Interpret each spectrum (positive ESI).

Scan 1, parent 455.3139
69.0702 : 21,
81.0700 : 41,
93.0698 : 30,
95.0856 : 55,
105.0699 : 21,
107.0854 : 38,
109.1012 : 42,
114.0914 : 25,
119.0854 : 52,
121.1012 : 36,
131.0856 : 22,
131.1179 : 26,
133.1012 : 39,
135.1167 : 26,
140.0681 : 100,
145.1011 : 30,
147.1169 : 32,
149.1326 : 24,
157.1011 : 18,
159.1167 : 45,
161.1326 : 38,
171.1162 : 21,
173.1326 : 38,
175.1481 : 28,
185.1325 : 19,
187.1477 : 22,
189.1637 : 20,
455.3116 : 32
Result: Ion formula C29H43O4+; adduct and structure open. (p = 1.00). RT 4.8 min.
Peaks:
  69.0702: C5H9+
  81.0700: C6H9+
  93.0698: C7H9+
  95.0856: C7H11+
  105.0699: C8H9+
  107.0854: C8H11+
  109.1012: C8H13+
  119.0854: C9H11+
  131.0856: C10H11+
  135.1167: C10H15+
  145.1011: C11H13+
  147.1169: C11H15+
  149.1326: C11H17+
  157.1011: C12H13+
  159.1167: C12H15+
  161.1326: C12H17+
  171.1162: C13H15+
  173.1326: C13H17+
  175.1481: C13H19+
  185.1325: C14H17+
  187.1477: C14H19+
  189.1637: C14H21+
  455.3116: C29H43O4+ (precursor)

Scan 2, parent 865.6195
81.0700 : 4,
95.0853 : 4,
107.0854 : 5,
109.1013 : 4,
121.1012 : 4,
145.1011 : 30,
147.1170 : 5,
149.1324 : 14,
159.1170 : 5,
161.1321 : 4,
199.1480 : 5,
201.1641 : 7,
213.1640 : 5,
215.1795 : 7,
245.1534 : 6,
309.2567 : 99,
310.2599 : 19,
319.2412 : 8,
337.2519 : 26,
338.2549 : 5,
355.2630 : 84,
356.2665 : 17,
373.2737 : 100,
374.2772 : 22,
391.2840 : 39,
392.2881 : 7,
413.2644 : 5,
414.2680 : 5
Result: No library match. No confident formula. Low-mass fragments fit 149.1324 C11H17+, 147.1170 C11H15+, 145.1011 C11H13+, 107.0854 C8H11+. RT 4.8 min.

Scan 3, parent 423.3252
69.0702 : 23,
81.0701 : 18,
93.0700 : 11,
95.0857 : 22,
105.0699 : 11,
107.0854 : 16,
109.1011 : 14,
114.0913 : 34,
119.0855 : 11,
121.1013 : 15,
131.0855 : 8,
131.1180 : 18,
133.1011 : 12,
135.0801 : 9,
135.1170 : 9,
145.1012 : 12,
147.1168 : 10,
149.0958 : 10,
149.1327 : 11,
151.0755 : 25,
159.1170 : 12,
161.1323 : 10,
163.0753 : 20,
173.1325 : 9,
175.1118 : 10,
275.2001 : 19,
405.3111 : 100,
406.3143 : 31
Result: Ion formula C29H43O2+; adduct and structure open. A better scan would help confirm this. (p = 0.95). RT 4.9 min.
Peaks:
  69.0702: C5H9+
  81.0701: C6H9+
  93.0700: C7H9+
  95.0857: C7H11+
  105.0699: C8H9+
  107.0854: C8H11+
  109.1011: C8H13+
  119.0855: C9H11+
  131.0855: C10H11+
  135.0801: C9H11O+
  135.1170: C10H15+
  145.1012: C11H13+
  147.1168: C11H15+
  149.0958: C10H13O+
  149.1327: C11H17+
  151.0755: C9H11O2+
  159.1170: C12H15+
  161.1323: C12H17+
  163.0753: C10H11O2+
  173.1325: C13H17+
  175.1118: C12H15O+
  275.2001: C18H27O2+ loss of C11H16

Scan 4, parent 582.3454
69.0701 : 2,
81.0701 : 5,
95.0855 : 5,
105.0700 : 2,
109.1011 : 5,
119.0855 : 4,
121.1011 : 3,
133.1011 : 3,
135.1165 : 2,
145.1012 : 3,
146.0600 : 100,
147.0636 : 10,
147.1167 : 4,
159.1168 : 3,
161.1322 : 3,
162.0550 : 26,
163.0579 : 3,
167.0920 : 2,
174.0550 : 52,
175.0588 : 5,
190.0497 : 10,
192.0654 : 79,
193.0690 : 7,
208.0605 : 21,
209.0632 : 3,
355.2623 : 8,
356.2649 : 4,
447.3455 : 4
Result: Tentative composition C34H48NO7+. (p = 0.57). RT 4.8 min.
Candidates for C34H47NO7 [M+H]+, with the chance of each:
  CC(CCC(=O)O)C1CCC2C3C(O)CC4CC(OC(=O)CC5C(=O)Nc6ccccc65)CCC4(C)C3CC(O)C12C (in silico) 0.15
  other 0.85
Peaks:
  81.0701: C6H9+
  95.0855: C7H11+
  109.1011: C8H13+
  146.0600: C9H8NO+
  162.0550: C9H8NO2+
  174.0550: C10H8NO2+
  190.0497: C10H8NO3+
  192.0654: C10H10NO3+
  208.0605: C10H10NO4+
  355.2623: C24H35O2+

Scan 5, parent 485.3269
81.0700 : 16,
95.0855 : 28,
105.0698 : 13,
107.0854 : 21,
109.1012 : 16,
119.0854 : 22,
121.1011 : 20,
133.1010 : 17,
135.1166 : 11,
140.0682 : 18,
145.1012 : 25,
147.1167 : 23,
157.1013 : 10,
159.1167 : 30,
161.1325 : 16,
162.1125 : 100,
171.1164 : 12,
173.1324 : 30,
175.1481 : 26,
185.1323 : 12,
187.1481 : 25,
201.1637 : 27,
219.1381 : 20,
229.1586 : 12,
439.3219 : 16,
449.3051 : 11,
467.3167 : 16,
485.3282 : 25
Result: Ion formula C30H45O5+; adduct and structure open. (p = 0.92). RT 4.5 min.
Peaks:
  81.0700: C6H9+
  95.0855: C7H11+
  105.0698: C8H9+
  107.0854: C8H11+
  109.1012: C8H13+
  119.0854: C9H11+
  135.1166: C10H15+
  145.1012: C11H13+
  147.1167: C11H15+
  157.1013: C12H13+
  159.1167: C12H15+
  161.1325: C12H17+
  171.1164: C13H15+
  173.1324: C13H17+
  175.1481: C13H19+
  185.1323: C14H17+
  187.1481: C14H19+
  201.1637: C15H21+
  219.1381: C14H19O2+
  229.1586: C16H21O+
  439.3219: C29H43O3+ loss of CH2O2
  449.3051: C30H41O3+ loss of 2 H2O
  467.3167: C30H43O4+ loss of H2O
  485.3282: C30H45O5+ (precursor)

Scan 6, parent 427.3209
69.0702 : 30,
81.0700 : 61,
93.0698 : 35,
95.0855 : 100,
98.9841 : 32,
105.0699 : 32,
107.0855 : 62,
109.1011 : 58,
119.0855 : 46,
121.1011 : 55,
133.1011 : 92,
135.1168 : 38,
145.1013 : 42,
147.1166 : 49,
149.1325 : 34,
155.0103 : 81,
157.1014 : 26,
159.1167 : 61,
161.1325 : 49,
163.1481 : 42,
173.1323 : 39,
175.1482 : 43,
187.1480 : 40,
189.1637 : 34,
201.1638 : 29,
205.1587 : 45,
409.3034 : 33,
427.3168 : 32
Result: Tentative composition C28H43O3+. (p = 0.76). RT 4.9 min.
Peaks:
  69.0702: C5H9+
  81.0700: C6H9+
  93.0698: C7H9+
  95.0855: C7H11+
  105.0699: C8H9+
  107.0855: C8H11+
  109.1011: C8H13+
  119.0855: C9H11+
  135.1168: C10H15+
  145.1013: C11H13+
  147.1166: C11H15+
  149.1325: C11H17+
  157.1014: C12H13+
  159.1167: C12H15+
  161.1325: C12H17+
  163.1481: C12H19+
  173.1323: C13H17+
  175.1482: C13H19+
  187.1480: C14H19+
  189.1637: C14H21+
  201.1638: C15H21+
  205.1587: C14H21O+
  427.3168: C28H43O3+ (precursor)

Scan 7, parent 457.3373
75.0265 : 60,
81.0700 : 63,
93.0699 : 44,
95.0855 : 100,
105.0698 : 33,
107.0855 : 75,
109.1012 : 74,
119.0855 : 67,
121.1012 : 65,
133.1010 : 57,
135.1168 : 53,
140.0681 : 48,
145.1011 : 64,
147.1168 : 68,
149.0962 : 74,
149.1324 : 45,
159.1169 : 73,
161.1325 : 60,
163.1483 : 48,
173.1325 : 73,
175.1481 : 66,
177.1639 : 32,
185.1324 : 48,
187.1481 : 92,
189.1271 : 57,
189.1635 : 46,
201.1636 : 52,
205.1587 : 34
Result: Tentative composition C23H45N4O5+. The call may need more than this one scan. (p = 0.59). RT 4.6 min.
Peaks:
  81.0700: C6H9+
  93.0699: C7H9+
  95.0855: C7H11+
  105.0698: C8H9+
  107.0855: C8H11+
  109.1012: C8H13+
  119.0855: C9H11+
  135.1168: C10H15+
  145.1011: C11H13+
  147.1168: C11H15+
  149.0962: C10H13O+
  149.1324: C11H17+
  159.1169: C12H15+
  161.1325: C12H17+
  163.1483: C12H19+
  173.1325: C13H17+
  175.1481: C13H19+
  177.1639: C13H21+
  185.1324: C14H17+
  187.1481: C14H19+
  189.1271: C13H17O+
  189.1635: C14H21+
  201.1636: C15H21+
  205.1587: C14H21O+

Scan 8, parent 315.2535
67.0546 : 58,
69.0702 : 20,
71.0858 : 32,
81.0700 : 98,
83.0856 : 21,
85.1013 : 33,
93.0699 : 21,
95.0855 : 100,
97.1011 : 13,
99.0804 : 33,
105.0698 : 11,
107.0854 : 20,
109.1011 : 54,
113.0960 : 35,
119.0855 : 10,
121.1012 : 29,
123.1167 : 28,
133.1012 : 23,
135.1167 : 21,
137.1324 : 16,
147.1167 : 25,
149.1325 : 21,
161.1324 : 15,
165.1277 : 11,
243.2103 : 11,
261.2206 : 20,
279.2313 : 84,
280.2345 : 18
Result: Ion C18H35O4+, likely [M+H]+ of C18H34O4; structure open. Likely class: Fatty Acyls. (p = 0.93). RT 4.8 min.
Peaks:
  67.0546: C5H7+
  69.0702: C5H9+
  71.0858: C5H11+
  81.0700: C6H9+
  83.0856: C6H11+
  85.1013: C6H13+
  93.0699: C7H9+
  95.0855: C7H11+
  97.1011: C7H13+
  99.0804: C6H11O+
  105.0698: C8H9+
  107.0854: C8H11+
  109.1011: C8H13+
  113.0960: C7H13O+
  119.0855: C9H11+ loss of C9H24O4
  123.1167: C9H15+ loss of C9H20O4
  135.1167: C10H15+ loss of C8H20O4
  137.1324: C10H17+ loss of C8H18O4
  147.1167: C11H15+ loss of C7H20O4
  149.1325: C11H17+ loss of C7H18O4
  161.1324: C12H17+ loss of C6H18O4
  165.1277: C11H17O+ loss of C7H18O3
  243.2103: C18H27+ loss of H8O4
  261.2206: C18H29O+ loss of 3 H2O
  279.2313: C18H31O2+ loss of 2 H2O

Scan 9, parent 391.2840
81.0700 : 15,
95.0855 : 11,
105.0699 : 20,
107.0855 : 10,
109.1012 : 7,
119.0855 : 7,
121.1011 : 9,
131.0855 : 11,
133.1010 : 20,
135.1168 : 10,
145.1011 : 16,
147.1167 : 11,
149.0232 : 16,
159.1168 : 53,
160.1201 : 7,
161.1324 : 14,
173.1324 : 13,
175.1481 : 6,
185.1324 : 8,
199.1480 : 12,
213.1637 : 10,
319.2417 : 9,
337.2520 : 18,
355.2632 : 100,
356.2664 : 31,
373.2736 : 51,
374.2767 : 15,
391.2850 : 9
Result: Likely cholic acid, CC(CCC(=O)O)C1CCC2C3C(O)CC4CC(O)CCC4(C)C3CC(O)C12C or a close isomer (C24H40O5, [M+H-H2O]+). Likely class: Steroids and steroid derivatives. (p = 0.73). RT 4.6 min.
Candidates, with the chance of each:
  cholic acid, CC(CCC(=O)O)C1CCC2C3C(O)CC4CC(O)CCC4(C)C3CC(O)C12C as [M+H-H2O]+ 0.35
  CC(CCC(=O)O)C1CCC2C3CCC4CC(O)CCC4(C)C34OC4CC12C as [M+H]+ 0.04
  3beta-Hydroxy-11-oxo-5beta-cholan-24-oic Acid, CC(CCC(=O)O)C1CCC2C3CCC4CC(O)CCC4(C)C3C(=O)CC12C as [M+H]+ 0.04
  CC(CCC(=O)O)C1CCC2C3C(O)CC4CC(O)CCC4(C)C3C(O)CC12C as [M+H-H2O]+ 0.04
  3alpha,12alpha,15alpha-Trihydroxy-5beta-cholan-24-oic Acid, CC(CCC(=O)O)C1CC(O)C2C3CCC4CC(O)CCC4(C)C3CC(O)C12C as [M+H-H2O]+ 0.04
  other 0.49
Peaks:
  81.0700: C6H9+
  95.0855: C7H11+
  105.0699: C8H9+
  107.0855: C8H11+
  109.1012: C8H13+
  119.0855: C9H11+
  131.0855: C10H11+
  135.1168: C10H15+
  145.1011: C11H13+
  147.1167: C11H15+
  149.0232: C8H5O3+
  159.1168: C12H15+
  161.1324: C12H17+
  173.1324: C13H17+
  175.1481: C13H19+
  185.1324: C14H17+
  199.1480: C15H19+ loss of C9H20O4
  213.1637: C16H21+ loss of C8H18O4
  319.2417: C24H31+ loss of H8O4
  337.2520: C24H33O+ loss of 3 H2O
  355.2632: C24H35O2+ loss of 2 H2O
  373.2736: C24H37O3+ loss of H2O
  391.2850: C24H39O4+ (precursor)

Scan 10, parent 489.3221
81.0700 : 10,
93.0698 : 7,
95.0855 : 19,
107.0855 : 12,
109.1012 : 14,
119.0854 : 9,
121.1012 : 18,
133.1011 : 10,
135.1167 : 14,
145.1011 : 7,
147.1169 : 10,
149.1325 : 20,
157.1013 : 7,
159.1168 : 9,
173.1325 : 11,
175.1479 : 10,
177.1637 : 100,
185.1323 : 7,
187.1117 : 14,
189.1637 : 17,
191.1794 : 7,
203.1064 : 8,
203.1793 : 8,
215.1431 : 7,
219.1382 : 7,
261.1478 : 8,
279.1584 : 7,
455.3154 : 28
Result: Tentative composition C29H45O6+. Another ion of the same compound would help confirm this. (p = 0.86). RT 4.9 min.
Peaks:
  81.0700: C6H9+
  93.0698: C7H9+
  95.0855: C7H11+
  107.0855: C8H11+
  109.1012: C8H13+
  119.0854: C9H11+
  135.1167: C10H15+
  145.1011: C11H13+
  147.1169: C11H15+
  149.1325: C11H17+
  157.1013: C12H13+
  159.1168: C12H15+
  173.1325: C13H17+
  175.1479: C13H19+
  177.1637: C13H21+
  185.1323: C14H17+
  187.1117: C13H15O+
  189.1637: C14H21+
  191.1794: C14H23+
  203.1064: C13H15O2+
  203.1793: C15H23+
  215.1431: C15H19O+
  219.1382: C14H19O2+
  261.1478: C16H21O3+
  279.1584: C16H23O4+

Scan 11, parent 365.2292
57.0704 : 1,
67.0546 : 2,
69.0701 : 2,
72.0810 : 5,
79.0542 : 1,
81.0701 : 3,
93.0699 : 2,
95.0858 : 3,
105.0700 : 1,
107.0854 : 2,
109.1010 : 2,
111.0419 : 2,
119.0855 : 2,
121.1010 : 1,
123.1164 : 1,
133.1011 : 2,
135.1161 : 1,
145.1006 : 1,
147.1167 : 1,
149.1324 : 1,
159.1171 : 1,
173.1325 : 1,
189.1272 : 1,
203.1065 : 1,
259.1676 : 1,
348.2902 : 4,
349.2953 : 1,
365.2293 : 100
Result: Tentative composition C19H34NaO5+. (p = 0.70). RT 4.6 min.
Peaks:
  57.0704: C4H9+
  67.0546: C5H7+
  69.0701: C5H9+
  79.0542: C6H7+
  81.0701: C6H9+
  93.0699: C7H9+
  95.0858: C7H11+
  105.0700: C8H9+
  107.0854: C8H11+
  109.1010: C8H13+
  111.0419: C4H8NaO2+
  119.0855: C9H11+
  123.1164: C9H15+
  135.1161: C10H15+
  145.1006: C11H13+
  147.1167: C11H15+
  149.1324: C11H17+
  159.1171: C12H15+
  173.1325: C13H17+ loss of C6H17NaO5
  189.1272: C13H17O+ loss of C6H17NaO4
  365.2293: C19H34NaO5+ (precursor)

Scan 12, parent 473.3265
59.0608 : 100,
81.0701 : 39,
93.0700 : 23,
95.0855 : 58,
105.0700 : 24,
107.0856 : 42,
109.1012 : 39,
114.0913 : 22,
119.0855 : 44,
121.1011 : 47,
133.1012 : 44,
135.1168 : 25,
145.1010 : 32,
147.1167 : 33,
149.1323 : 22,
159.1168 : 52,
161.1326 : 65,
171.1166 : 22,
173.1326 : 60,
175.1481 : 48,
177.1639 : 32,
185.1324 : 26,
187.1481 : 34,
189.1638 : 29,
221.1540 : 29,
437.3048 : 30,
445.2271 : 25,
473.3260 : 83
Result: Ion C29H45O5+, likely [M+H]+ of C29H44O5; structure open. (p = 0.85). RT 4.8 min.
Peaks:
  81.0701: C6H9+
  93.0700: C7H9+
  95.0855: C7H11+
  105.0700: C8H9+
  107.0856: C8H11+
  109.1012: C8H13+
  119.0855: C9H11+
  135.1168: C10H15+
  145.1010: C11H13+
  147.1167: C11H15+
  149.1323: C11H17+
  159.1168: C12H15+
  161.1326: C12H17+
  171.1166: C13H15+
  173.1326: C13H17+
  175.1481: C13H19+
  177.1639: C13H21+
  185.1324: C14H17+
  187.1481: C14H19+
  189.1638: C14H21+
  221.1540: C14H21O2+
  437.3048: C29H41O3+ loss of 2 H2O
  473.3260: C29H45O5+ (precursor)

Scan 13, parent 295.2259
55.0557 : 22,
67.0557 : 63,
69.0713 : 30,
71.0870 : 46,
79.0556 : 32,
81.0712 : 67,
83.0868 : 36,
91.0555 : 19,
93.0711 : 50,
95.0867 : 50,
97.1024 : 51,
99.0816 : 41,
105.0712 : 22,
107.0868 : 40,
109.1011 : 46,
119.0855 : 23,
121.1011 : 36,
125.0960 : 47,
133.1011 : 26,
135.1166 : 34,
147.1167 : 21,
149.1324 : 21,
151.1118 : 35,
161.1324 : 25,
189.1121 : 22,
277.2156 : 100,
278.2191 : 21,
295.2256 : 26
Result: Ion formula C18H31O3+; adduct and structure open. A better scan would help confirm this. RT 4.9 min.

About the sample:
Organism: Mus musculus
Acquired on: Q Exactive
Preparation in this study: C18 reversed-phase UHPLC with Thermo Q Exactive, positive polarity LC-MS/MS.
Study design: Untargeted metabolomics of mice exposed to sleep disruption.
Treatment: sleep disruption (group not specified)
Strain: C57BL/6N
Method: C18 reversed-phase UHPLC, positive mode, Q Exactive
Study: ONR MouseStudy
Repository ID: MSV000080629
